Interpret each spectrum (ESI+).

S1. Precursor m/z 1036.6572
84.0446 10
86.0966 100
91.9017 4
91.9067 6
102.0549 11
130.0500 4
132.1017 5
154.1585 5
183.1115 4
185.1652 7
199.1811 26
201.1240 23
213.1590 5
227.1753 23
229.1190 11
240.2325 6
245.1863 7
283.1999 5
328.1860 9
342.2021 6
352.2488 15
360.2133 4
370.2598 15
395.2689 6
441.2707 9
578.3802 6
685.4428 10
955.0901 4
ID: Likely formula C52H89N7O14 ([M+H]+, ion C52H90N7O14+). A better scan would help confirm this. Confidence 0.74. Eluted at 5.5 min.
Peak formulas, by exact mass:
- 84.0446 = C4H6NO+
- 86.0966 = C5H12N+
- 102.0549 = C4H8NO2+
- 130.0500 = C5H8NO3+
- 132.1017 = C6H14NO2+
- 154.1585 = C10H20N+
- 185.1652 = C10H21N2O+
- 199.1811 = C11H23N2O+
- 201.1240 = C9H17N2O3+
- 227.1753 = C12H23N2O2+
- 240.2325 = C15H30NO+
- 245.1863 = C12H25N2O3+
- 342.2021 = C16H28N3O5+
- 395.2689 = C25H35N2O2+
- 685.4428 = C39H61N2O8+

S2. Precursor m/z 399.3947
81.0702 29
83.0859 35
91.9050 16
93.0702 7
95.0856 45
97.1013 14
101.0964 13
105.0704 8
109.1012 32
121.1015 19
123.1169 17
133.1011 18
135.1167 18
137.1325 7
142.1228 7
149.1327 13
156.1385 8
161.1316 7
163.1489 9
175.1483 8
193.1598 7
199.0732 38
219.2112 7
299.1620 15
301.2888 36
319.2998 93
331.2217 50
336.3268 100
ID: By mass alone: 163.1489 C12H19+, 156.1385 C9H18NO+, 149.1327 C11H17+, 142.1228 C8H16NO+, 137.1325 C10H17+, 135.1167 C10H15+, 133.1011 C10H13+, 123.1169 C9H15+, 121.1015 C9H13+, 109.1012 C8H13+, 105.0704 C8H9+, 101.0964 C6H13O+, 97.1013 C7H13+, 95.0856 C7H11+, 93.0702 C7H9+, 83.0859 C6H11+, 81.0702 C6H9+. Eluted at 5.5 min.

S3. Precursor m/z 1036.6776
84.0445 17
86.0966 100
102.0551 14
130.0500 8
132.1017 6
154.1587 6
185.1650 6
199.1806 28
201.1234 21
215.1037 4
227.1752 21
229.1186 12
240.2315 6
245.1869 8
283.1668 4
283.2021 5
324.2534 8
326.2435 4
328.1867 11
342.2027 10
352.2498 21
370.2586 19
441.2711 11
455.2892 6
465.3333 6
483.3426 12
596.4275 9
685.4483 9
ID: By mass alone: 154.1587 C10H20N+, 130.0500 C5H8NO3+, 102.0551 C4H8NO2+, 86.0966 C5H12N+, 84.0445 C4H6NO+. Eluted at 5.5 min.

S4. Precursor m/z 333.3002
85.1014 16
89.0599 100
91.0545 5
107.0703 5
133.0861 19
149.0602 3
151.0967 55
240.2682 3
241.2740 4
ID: Tentatively 2-[2-(2-tridecoxyethoxy)ethoxy]ethanol, CCCCCCCCCCCCCOCCOCCOCCO or a related isomer (C19H40O4, [M+H]+). Likely class: Organooxygen compounds. Confidence 0.62. Eluted at 5.6 min.
Peak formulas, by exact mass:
- 85.1014 = C6H13+
- 91.0545 = C7H7+
- 107.0703 = C4H11O3+
- 151.0967 = C6H15O4+ loss of C13H26
Chance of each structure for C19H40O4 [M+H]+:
- 2-[2-(2-tridecoxyethoxy)ethoxy]ethanol, CCCCCCCCCCCCCOCCOCCOCCO (0.62)
- 2-[2-[2-(11-methyldodecoxy)ethoxy]ethoxy]ethanol, CC(C)CCCCCCCCCCOCCOCCOCCO (0.04)
- something else (0.34)

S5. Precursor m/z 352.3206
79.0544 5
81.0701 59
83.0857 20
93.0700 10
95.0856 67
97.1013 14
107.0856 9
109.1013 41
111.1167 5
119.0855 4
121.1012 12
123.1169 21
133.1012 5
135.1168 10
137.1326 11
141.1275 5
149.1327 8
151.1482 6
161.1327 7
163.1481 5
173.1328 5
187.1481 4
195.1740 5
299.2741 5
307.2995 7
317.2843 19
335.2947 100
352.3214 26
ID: Tentatively the lipid FA 22:3 (C22H38O2, [M+NH4]+). Confidence 0.55. Eluted at 5.6 min.
Peak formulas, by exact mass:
- 79.0544 = C6H7+
- 81.0701 = C6H9+
- 83.0857 = C6H11+
- 93.0700 = C7H9+
- 95.0856 = C7H11+
- 97.1013 = C7H13+
- 107.0856 = C8H11+
- 109.1013 = C8H13+
- 111.1167 = C8H15+
- 119.0855 = C9H11+
- 121.1012 = C9H13+
- 123.1169 = C9H15+
- 133.1012 = C10H13+
- 135.1168 = C10H15+
- 137.1326 = C10H17+
- 141.1275 = C9H17O+
- 149.1327 = C11H17+
- 151.1482 = C11H19+
- 161.1327 = C12H17+ loss of C10H25NO2
- 163.1481 = C12H19+ loss of C10H23NO2
- 173.1328 = C13H17+ loss of C9H25NO2
- 187.1481 = C14H19+ loss of C8H23NO2
- 195.1740 = C13H23O+ loss of C9H19NO
- 299.2741 = C22H35+ loss of 2 H2O + NH3
- 307.2995 = C21H39O+ loss of CH3NO
- 317.2843 = C22H37O+ loss of H2O + NH3
- 335.2947 = C22H39O2+ loss of NH3
- 352.3214 = C22H42NO2+ precursor

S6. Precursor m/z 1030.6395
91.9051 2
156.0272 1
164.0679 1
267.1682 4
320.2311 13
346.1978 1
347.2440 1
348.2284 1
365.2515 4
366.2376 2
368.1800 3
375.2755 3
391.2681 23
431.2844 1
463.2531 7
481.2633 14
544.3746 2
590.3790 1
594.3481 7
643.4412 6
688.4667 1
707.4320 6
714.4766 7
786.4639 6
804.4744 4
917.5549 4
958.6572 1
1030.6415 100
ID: Likely formula C51H89N7O13 ([M+Na]+, ion C51H89N7NaO13+). Confidence 0.99. Eluted at 5.6 min.
Peak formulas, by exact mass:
- 267.1682 = C12H24N2NaO3+
- 320.2311 = C16H31N3NaO2+
- 917.5549 = C45H78N6NaO12+ loss of C6H11NO
- 1030.6415 = C51H89N7NaO13+ precursor
Chance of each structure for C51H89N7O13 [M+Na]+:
- Surfactin A, CC(C)CCCCCCCC1CC(=O)NC(CCC(=O)O)C(=O)NC(CC(C)C)C(=O)NC(CC(C)C)C(=O)NC(C(C)C)C(=O)NC(CC(=O)O)C(=O)NC(CC(C)C)C(=O)NC(CC(C)C)C(=O)O1 (0.17)
- CCC(C)C1NC(=O)C(CC(C)C)NC(=O)C(CC(=O)O)NC(=O)C(C(C)C)NC(=O)C(CC(C)C)NC(=O)C(CC(C)C)NC(=O)C(CCC(=O)O)NC(=O)CC(CCCCCCCC(C)C)OC1=O (0.08)
- CCC(C)CCCCCCC1CC(=O)NC(CCC(=O)O)C(=O)NC(CC(C)C)C(=O)NC(CC(C)C)C(=O)NC(C(C)C)C(=O)NC(CC(=O)O)C(=O)NC(CC(C)C)C(=O)NC(CC(C)C)C(=O)O1 (0.08)
- CCC(C)CCCCCCC1CC(=O)NC(CCC(=O)O)C(=O)NC(CC(C)C)C(=O)NC(CC(C)C)C(=O)NC(C(C)C)C(=O)NC(CC(=O)O)C(=O)NC(CC(C)C)C(=O)NC(C(C)CC)C(=O)O1 (0.06)
- Gageostatin C, CCC(C)CC(C)CCCC=CC(=O)NC(CCC(=O)O)C(=O)NC(CC(C)C)C(=O)NC(CC(C)C)C(=O)NC(C(=O)NC(CC(=O)O)C(=O)NC(CC(C)C)C(=O)NC(CC(C)C)C(=O)O)C(C)C (0.03)
- something else (0.58)

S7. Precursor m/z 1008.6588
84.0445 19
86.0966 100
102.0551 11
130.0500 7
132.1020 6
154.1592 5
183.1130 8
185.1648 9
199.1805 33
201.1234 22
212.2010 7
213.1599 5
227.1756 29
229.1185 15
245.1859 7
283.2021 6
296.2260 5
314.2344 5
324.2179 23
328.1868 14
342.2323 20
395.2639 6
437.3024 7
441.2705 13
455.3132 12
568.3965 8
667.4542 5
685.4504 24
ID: Likely formula C51H89N7O13 ([M+H]+, ion C51H90N7O13+). Likely class: Peptidomimetics. Confidence 0.99. Eluted at 5.6 min.
Peak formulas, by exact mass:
- 84.0445 = C4H6NO+
- 86.0966 = C5H12N+
- 102.0551 = C4H8NO2+
- 130.0500 = C5H8NO3+
- 132.1020 = C6H14NO2+
- 154.1592 = C10H20N+
- 183.1130 = C9H15N2O2+
- 185.1648 = C10H21N2O+
- 199.1805 = C11H23N2O+
- 201.1234 = C9H17N2O3+
- 212.2010 = C13H26NO+
- 213.1599 = C11H21N2O2+
- 227.1756 = C12H23N2O2+
- 229.1185 = C10H17N2O4+
- 245.1859 = C12H25N2O3+
- 283.2021 = C15H27N2O3+
- 314.2344 = C18H28N5+
- 328.1868 = C15H26N3O5+
- 395.2639 = C19H39O8+
Chance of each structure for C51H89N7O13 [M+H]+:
- Surfactin A, CC(C)CCCCCCCC1CC(=O)NC(CCC(=O)O)C(=O)NC(CC(C)C)C(=O)NC(CC(C)C)C(=O)NC(C(C)C)C(=O)NC(CC(=O)O)C(=O)NC(CC(C)C)C(=O)NC(CC(C)C)C(=O)O1 (0.30)
- CCC(C)CCCCCCC1CC(=O)NC(CCC(=O)O)C(=O)NC(CC(C)C)C(=O)NC(CC(C)C)C(=O)NC(C(C)C)C(=O)NC(CC(=O)O)C(=O)NC(CC(C)C)C(=O)NC(C(C)CC)C(=O)O1 (0.16)
- CCC(C)CCCCCCC1CC(=O)NC(CCC(=O)O)C(=O)NC(CC(C)C)C(=O)NC(CC(C)C)C(=O)NC(C(C)C)C(=O)NC(CC(=O)O)C(=O)NC(CC(C)C)C(=O)NC(CC(C)C)C(=O)O1 (0.16)
- CCC(C)C1NC(=O)C(CC(C)C)NC(=O)C(CC(=O)O)NC(=O)C(C(C)C)NC(=O)C(CC(C)C)NC(=O)C(CC(C)C)NC(=O)C(CCC(=O)O)NC(=O)CC(CCCCCCCC(C)C)OC1=O (0.13)
- something else (0.25)

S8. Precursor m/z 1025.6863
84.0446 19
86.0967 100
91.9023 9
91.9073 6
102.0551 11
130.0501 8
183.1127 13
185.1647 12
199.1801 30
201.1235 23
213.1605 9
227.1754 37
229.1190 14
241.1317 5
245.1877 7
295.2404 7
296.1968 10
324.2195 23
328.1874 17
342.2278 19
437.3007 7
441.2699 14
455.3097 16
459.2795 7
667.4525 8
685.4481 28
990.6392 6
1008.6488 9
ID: Tentatively CCC(C)CCCCCCC1CC(=O)NC(CCC(=O)O)C(=O)NC(CC(C)C)C(=O)NC(CC(C)C)C(=O)NC(C(C)C)C(=O)NC(CC(=O)O)C(=O)NC(CC(C)C)C(=O)NC(C(C)CC)C(=O)O1 or a related isomer (C51H89N7O13, [M+NH4]+). Confidence 0.51. Eluted at 5.6 min.
Peak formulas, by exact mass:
- 84.0446 = C4H6NO+
- 86.0967 = C5H12N+
- 102.0551 = C4H8NO2+
- 130.0501 = C5H8NO3+
- 183.1127 = C9H15N2O2+
- 185.1647 = C10H21N2O+
- 199.1801 = C11H23N2O+
- 201.1235 = C9H17N2O3+
- 213.1605 = C11H21N2O2+
- 227.1754 = C12H23N2O2+
- 296.1968 = C15H26N3O3+
- 324.2195 = C19H26N5+
- 437.3007 = C24H41N2O5+
Chance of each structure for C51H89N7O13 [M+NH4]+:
- Surfactin A, CC(C)CCCCCCCC1CC(=O)NC(CCC(=O)O)C(=O)NC(CC(C)C)C(=O)NC(CC(C)C)C(=O)NC(C(C)C)C(=O)NC(CC(=O)O)C(=O)NC(CC(C)C)C(=O)NC(CC(C)C)C(=O)O1 (0.24)
- CCC(C)CCCCCCC1CC(=O)NC(CCC(=O)O)C(=O)NC(CC(C)C)C(=O)NC(CC(C)C)C(=O)NC(C(C)C)C(=O)NC(CC(=O)O)C(=O)NC(CC(C)C)C(=O)NC(C(C)CC)C(=O)O1 (0.12)
- CCC(C)C1NC(=O)C(CC(C)C)NC(=O)C(CC(=O)O)NC(=O)C(C(C)C)NC(=O)C(CC(C)C)NC(=O)C(CC(C)C)NC(=O)C(CCC(=O)O)NC(=O)CC(CCCCCCCC(C)C)OC1=O (0.09)
- CCC(C)CCCCCCC1CC(=O)NC(CCC(=O)O)C(=O)NC(CC(C)C)C(=O)NC(CC(C)C)C(=O)NC(C(C)C)C(=O)NC(CC(=O)O)C(=O)NC(CC(C)C)C(=O)NC(CC(C)C)C(=O)O1 (0.03)
- something else (0.52)

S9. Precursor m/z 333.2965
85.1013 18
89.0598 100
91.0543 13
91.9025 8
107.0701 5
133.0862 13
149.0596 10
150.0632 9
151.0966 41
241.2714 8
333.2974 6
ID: By mass alone: 133.0862 C6H13O3+, 91.0543 C7H7+, 89.0598 C4H9O2+, 85.1013 C6H13+. Eluted at 5.6 min.

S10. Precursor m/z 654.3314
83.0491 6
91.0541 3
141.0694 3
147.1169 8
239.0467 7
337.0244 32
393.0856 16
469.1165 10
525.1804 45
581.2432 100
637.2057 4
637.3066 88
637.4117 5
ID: Tentatively CC(C)(C)c1ccc(OP2(=O)OCC3(CO2)COP(=O)(Oc2ccc(C(C)(C)C)cc2C(C)(C)C)OC3)c(C(C)(C)C)c1 (C33H50O8P2, [M+NH4]+). Confidence 0.66. Eluted at 5.6 min.
Peak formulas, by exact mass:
- 83.0491 = C5H7O+
- 147.1169 = C11H15+
- 239.0467 = C11H12O4P+
- 337.0244 = C11H15O8P2+
- 393.0856 = C15H23O8P2+
- 469.1165 = C21H27O8P2+ loss of C12H27N
- 525.1804 = C25H35O8P2+ loss of C8H19N
- 581.2432 = C29H43O8P2+ loss of C4H11N
- 637.3066 = C33H51O8P2+ loss of NH3
Chance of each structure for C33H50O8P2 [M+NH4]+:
- CC(C)(C)c1ccc(OP2(=O)OCC3(CO2)COP(=O)(Oc2ccc(C(C)(C)C)cc2C(C)(C)C)OC3)c(C(C)(C)C)c1 (0.66)
- something else (0.34)

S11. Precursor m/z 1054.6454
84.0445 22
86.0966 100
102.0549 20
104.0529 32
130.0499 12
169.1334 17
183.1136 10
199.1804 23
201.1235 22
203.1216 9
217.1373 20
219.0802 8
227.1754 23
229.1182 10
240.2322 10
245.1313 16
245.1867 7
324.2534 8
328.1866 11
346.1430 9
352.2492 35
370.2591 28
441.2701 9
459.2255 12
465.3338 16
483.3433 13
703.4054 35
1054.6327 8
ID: By mass alone: 130.0499 C5H8NO3+, 102.0549 C4H8NO2+, 86.0966 C5H12N+, 84.0445 C4H6NO+. Eluted at 5.6 min.

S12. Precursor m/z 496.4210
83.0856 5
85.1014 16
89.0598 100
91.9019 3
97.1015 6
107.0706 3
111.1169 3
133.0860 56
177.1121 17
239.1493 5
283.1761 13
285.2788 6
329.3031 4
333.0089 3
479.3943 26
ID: Tentatively 3,6,9,12,15,18-Hexaoxadotriacontan-1-ol, CCCCCCCCCCCCCCOCCOCCOCCOCCOCCOCCO or a related isomer (C26H54O7, [M+NH4]+). Confidence 0.59. Eluted at 5.7 min.
Peak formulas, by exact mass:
- 83.0856 = C6H11+
- 85.1014 = C6H13+
- 97.1015 = C7H13+
- 239.1493 = C10H23O6+
- 283.1761 = C12H27O7+
- 479.3943 = C26H55O7+ loss of NH3
Chance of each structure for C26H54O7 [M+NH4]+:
- 3,6,9,12,15,18-Hexaoxadotriacontan-1-ol, CCCCCCCCCCCCCCOCCOCCOCCOCCOCCOCCO (0.59)
- something else (0.41)

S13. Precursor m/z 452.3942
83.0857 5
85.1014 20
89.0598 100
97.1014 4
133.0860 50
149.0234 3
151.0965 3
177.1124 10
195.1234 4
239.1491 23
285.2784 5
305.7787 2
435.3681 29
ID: Tentatively CCCCCCCCCCCCCCOCCOCCOCCOCCOCCO or a related isomer (C24H50O6, [M+NH4]+). Likely class: Organooxygen compounds. Confidence 0.55. Eluted at 5.7 min.
Peak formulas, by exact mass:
- 83.0857 = C6H11+
- 85.1014 = C6H13+
- 97.1014 = C7H13+
- 239.1491 = C10H23O6+
- 435.3681 = C24H51O6+ loss of NH3
Chance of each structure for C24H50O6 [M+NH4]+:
- CCCCCCCCCCCCCCOCCOCCOCCOCCOCCO (0.55)
- something else (0.45)

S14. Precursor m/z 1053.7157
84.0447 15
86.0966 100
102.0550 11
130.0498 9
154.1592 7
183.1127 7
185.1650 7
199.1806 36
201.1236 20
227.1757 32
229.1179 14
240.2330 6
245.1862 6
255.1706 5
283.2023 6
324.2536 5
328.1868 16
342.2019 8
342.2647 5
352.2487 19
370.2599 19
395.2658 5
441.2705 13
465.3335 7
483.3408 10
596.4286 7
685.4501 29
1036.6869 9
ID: Tentatively CCCCCCCCCCCCC1CC(=O)NC(CCC(=O)O)C(=O)NC(CC(C)C)C(=O)NC(CC(C)C)C(=O)NC(C(C)C)C(=O)NC(CC(=O)O)C(=O)NC(CC(C)C)C(=O)NC(CC(C)C)C(=O)O1 or a related isomer (C53H93N7O13, [M+NH4]+). Confidence 0.52. Eluted at 5.7 min.
Peak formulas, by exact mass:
- 84.0447 = C4H6NO+
- 86.0966 = C5H12N+
- 102.0550 = C4H8NO2+
- 130.0498 = C5H8NO3+
- 154.1592 = C10H20N+
- 183.1127 = C9H15N2O2+
- 185.1650 = C10H21N2O+
- 199.1806 = C11H23N2O+
- 201.1236 = C9H17N2O3+
- 227.1757 = C12H23N2O2+
- 229.1179 = C10H17N2O4+
- 240.2330 = C15H30NO+
- 245.1862 = C12H25N2O3+
- 255.1706 = C13H23N2O3+
- 283.2023 = C15H27N2O3+
- 324.2536 = C19H34NO3+
- 328.1868 = C15H26N3O5+
- 342.2019 = C16H28N3O5+
Chance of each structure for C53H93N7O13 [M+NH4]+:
- CCCCCCCCCCCCC1CC(=O)NC(CCC(=O)O)C(=O)NC(CC(C)C)C(=O)NC(CC(C)C)C(=O)NC(C(C)C)C(=O)NC(CC(=O)O)C(=O)NC(CC(C)C)C(=O)NC(CC(C)C)C(=O)O1 (0.06)
- Surfactin C, CC(C)CCCCCCCCCC1CC(O)=NC(CCC(=O)O)C(O)=NC(CC(C)C)C(O)=NC(CC(C)C)C(O)=NC(C(C)C)C(O)=NC(CC(=O)O)C(O)=NC(CC(C)C)C(O)=NC(CC(C)C)C(=O)O1 (0.06)
- something else (0.88)

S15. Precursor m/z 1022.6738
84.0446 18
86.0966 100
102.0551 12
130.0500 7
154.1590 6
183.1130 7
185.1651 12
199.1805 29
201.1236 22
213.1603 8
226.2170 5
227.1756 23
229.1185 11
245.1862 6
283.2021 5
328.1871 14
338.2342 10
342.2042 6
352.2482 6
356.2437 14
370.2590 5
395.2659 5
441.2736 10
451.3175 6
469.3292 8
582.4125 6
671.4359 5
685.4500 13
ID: Likely formula C52H91N7O13 ([M+H]+, ion C52H92N7O13+). Likely class: Peptidomimetics. Confidence 1.00. Eluted at 5.8 min.
Peak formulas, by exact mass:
- 84.0446 = C4H6NO+
- 86.0966 = C5H12N+
- 102.0551 = C4H8NO2+
- 130.0500 = C5H8NO3+
- 154.1590 = C10H20N+
- 183.1130 = C9H15N2O2+
- 185.1651 = C10H21N2O+
- 199.1805 = C11H23N2O+
- 201.1236 = C9H17N2O3+
- 213.1603 = C11H21N2O2+
- 226.2170 = C14H28NO+
- 227.1756 = C12H23N2O2+
- 229.1185 = C10H17N2O4+
- 245.1862 = C12H25N2O3+
- 283.2021 = C15H27N2O3+
- 352.2482 = C20H34NO4+
Chance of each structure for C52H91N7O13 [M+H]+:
- Surfactin B, CC(C)CCCCCCCCC1CC(=O)NC(CCC(=O)O)C(=O)NC(CC(C)C)C(=O)NC(CC(C)C)C(=O)NC(C(C)C)C(=O)NC(CC(=O)O)C(=O)NC(CC(C)C)C(=O)NC(CC(C)C)C(=O)O1 (0.30)
- CCC(C)CCCCCCCC1CC(=O)NC(CCC(=O)O)C(=O)NC(CC(C)C)C(=O)NC(CC(C)C)C(=O)NC(C(C)C)C(=O)NC(CC(=O)O)C(=O)NC(CC(C)C)C(=O)NC(CC(C)C)C(=O)O1 (0.17)
- CCC(C)C1NC(=O)C(CC(C)C)NC(=O)C(CC(=O)O)NC(=O)C(C(C)C)NC(=O)C(CC(C)C)NC(=O)C(CC(C)C)NC(=O)C(CCC(=O)O)NC(=O)CC(CCCCCCCCC(C)C)OC1=O (0.16)
- Surfactin, CCCCCCCCCCCC1CC(=O)NC(CCC(=O)O)C(=O)NC(CC(C)C)C(=O)NC(CC(C)C)C(=O)NC(C(C)C)C(=O)NC(CC(=O)O)C(=O)NC(CC(C)C)C(=O)NC(CC(C)C)C(=O)O1 (0.09)
- something else (0.28)

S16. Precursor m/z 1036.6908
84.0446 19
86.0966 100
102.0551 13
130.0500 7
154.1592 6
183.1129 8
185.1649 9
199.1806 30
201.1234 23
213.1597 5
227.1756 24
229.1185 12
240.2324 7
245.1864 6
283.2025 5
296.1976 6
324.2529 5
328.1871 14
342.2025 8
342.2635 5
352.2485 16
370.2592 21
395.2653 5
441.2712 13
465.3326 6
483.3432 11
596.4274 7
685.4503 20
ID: Likely formula C53H93N7O13 ([M+H]+, ion C53H94N7O13+). Likely class: Peptidomimetics. Confidence 1.00. Eluted at 5.8 min.
Peak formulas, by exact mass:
- 84.0446 = C4H6NO+
- 86.0966 = C5H12N+
- 102.0551 = C4H8NO2+
- 130.0500 = C5H8NO3+
- 154.1592 = C10H20N+
- 183.1129 = C9H15N2O2+
- 185.1649 = C10H21N2O+
- 199.1806 = C11H23N2O+
- 201.1234 = C9H17N2O3+
- 213.1597 = C11H21N2O2+
- 227.1756 = C12H23N2O2+
- 229.1185 = C10H17N2O4+
- 240.2324 = C15H30NO+
- 245.1864 = C12H25N2O3+
- 283.2025 = C15H27N2O3+
- 296.1976 = C15H26N3O3+
- 324.2529 = C19H34NO3+
- 342.2025 = C16H28N3O5+
- 342.2635 = C19H36NO4+
Chance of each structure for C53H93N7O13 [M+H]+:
- Surfactin C, CC(C)CCCCCCCCCC1CC(O)=NC(CCC(=O)O)C(O)=NC(CC(C)C)C(O)=NC(CC(C)C)C(O)=NC(C(C)C)C(O)=NC(CC(=O)O)C(O)=NC(CC(C)C)C(O)=NC(CC(C)C)C(=O)O1 (0.30)
- CCCCCCCCCCCCC1CC(=O)NC(CCC(=O)O)C(=O)NC(CC(C)C)C(=O)NC(CC(C)C)C(=O)NC(C(C)C)C(=O)NC(CC(=O)O)C(=O)NC(CC(C)C)C(=O)NC(CC(C)C)C(=O)O1 (0.15)
- CC(C)CCCCCCCCCCC1OC(=O)C(CC(C)C)NC(=O)C(CC(C)C)NC(=O)C(CC(=O)O)NC(=O)C(C(C)C)NC(=O)C(CC(C)C)NC(=O)C(CC(C)C)NC(=O)C(CCC(=O)O)NC1=O (0.07)
- CCC(C)CCCCCCCCC1CC(O)=NC(CCC(=O)O)C(O)=NC(CC(C)C)C(O)=NC(CC(C)C)C(O)=NC(C(C)C)C(O)=NC(CC(=O)O)C(O)=NC(CC(C)C)C(O)=NC(CC(C)C)C(=O)O1 (0.06)
- CCC(C)CCCCCCCCC1CC(=O)NC(CCC(=O)O)C(=O)NC(CC(C)C)C(=O)NC(CC(C)C)C(=O)NC(C(C)C)C(=O)NC(CC(=O)O)C(=O)NC(CC(C)C)C(=O)NC(C(C)CC)C(=O)O1 (0.05)
- something else (0.37)

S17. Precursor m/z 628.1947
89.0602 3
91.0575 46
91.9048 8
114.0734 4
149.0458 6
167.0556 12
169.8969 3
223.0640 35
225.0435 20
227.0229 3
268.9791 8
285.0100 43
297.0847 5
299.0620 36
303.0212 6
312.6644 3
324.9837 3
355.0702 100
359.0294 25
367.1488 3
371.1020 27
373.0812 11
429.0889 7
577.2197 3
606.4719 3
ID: Likely siloxane background ion. Confidence 0.95. Eluted at 5.9 min.

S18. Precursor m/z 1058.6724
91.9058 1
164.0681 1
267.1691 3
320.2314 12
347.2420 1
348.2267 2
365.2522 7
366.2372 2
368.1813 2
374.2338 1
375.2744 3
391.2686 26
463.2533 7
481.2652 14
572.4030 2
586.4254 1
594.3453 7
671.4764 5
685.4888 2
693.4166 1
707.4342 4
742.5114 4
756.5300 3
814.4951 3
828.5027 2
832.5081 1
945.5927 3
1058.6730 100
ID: Likely formula C53H93N7O13 ([M+Na]+, ion C53H93N7NaO13+). Likely class: Peptidomimetics. Confidence 0.97. Eluted at 5.9 min.
Peak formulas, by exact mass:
- 320.2314 = C16H31N3NaO2+
- 348.2267 = C17H31N3NaO3+
- 1058.6730 = C53H93N7NaO13+ precursor
Chance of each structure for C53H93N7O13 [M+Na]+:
- Surfactin C, CC(C)CCCCCCCCCC1CC(O)=NC(CCC(=O)O)C(O)=NC(CC(C)C)C(O)=NC(CC(C)C)C(O)=NC(C(C)C)C(O)=NC(CC(=O)O)C(O)=NC(CC(C)C)C(O)=NC(CC(C)C)C(=O)O1 (0.30)
- CC(C)CCCCCCCCCCC1OC(=O)C(CC(C)C)NC(=O)C(CC(C)C)NC(=O)C(CC(=O)O)NC(=O)C(C(C)C)NC(=O)C(CC(C)C)NC(=O)C(CC(C)C)NC(=O)C(CCC(=O)O)NC1=O (0.10)
- CCCCCCCCCCCCC1CC(=O)NC(CCC(=O)O)C(=O)NC(CC(C)C)C(=O)NC(CC(C)C)C(=O)NC(C(C)C)C(=O)NC(CC(=O)O)C(=O)NC(CC(C)C)C(=O)NC(CC(C)C)C(=O)O1 (0.10)
- CCC(C)CCCCCCCCC1CC(O)=NC(CCC(=O)O)C(O)=NC(CC(C)C)C(O)=NC(CC(C)C)C(O)=NC(C(C)C)C(O)=NC(CC(=O)O)C(O)=NC(CC(C)C)C(O)=NC(CC(C)C)C(=O)O1 (0.06)
- CCC(C)CCCCCCCCC1CC(=O)NC(CCC(=O)O)C(=O)NC(CC(C)C)C(=O)NC(CC(C)C)C(=O)NC(C(C)C)C(=O)NC(CC(=O)O)C(=O)NC(CC(C)C)C(=O)NC(C(C)CC)C(=O)O1 (0.06)
- something else (0.38)

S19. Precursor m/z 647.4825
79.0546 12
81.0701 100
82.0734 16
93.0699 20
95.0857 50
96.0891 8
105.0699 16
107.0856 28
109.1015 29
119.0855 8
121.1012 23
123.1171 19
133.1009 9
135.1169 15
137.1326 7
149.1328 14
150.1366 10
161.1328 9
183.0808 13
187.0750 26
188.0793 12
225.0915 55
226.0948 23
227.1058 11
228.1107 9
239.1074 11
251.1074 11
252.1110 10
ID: Tentative composition C46H63O2+. Confidence 0.58. Eluted at 5.9 min.
Peak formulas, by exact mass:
- 79.0546 = C6H7+
- 81.0701 = C6H9+
- 93.0699 = C7H9+
- 95.0857 = C7H11+
- 105.0699 = C8H9+
- 107.0856 = C8H11+
- 109.1015 = C8H13+
- 119.0855 = C9H11+
- 121.1012 = C9H13+
- 123.1171 = C9H15+
- 133.1009 = C10H13+
- 135.1169 = C10H15+
- 137.1326 = C10H17+
- 149.1328 = C11H17+
- 161.1328 = C12H17+
- 183.0808 = C13H11O+
- 187.0750 = C12H11O2+
- 225.0915 = C15H13O2+
- 239.1074 = C16H15O2+
- 251.1074 = C17H15O2+

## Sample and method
Organism or sample type: Bacillus subtilis
Mass spectrometer: Q Exactive
Preparation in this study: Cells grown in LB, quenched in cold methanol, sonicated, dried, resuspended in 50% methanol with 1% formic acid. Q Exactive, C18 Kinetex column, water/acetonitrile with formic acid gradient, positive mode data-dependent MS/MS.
Dataset: Bacillus-Fungus interaction IV
MassIVE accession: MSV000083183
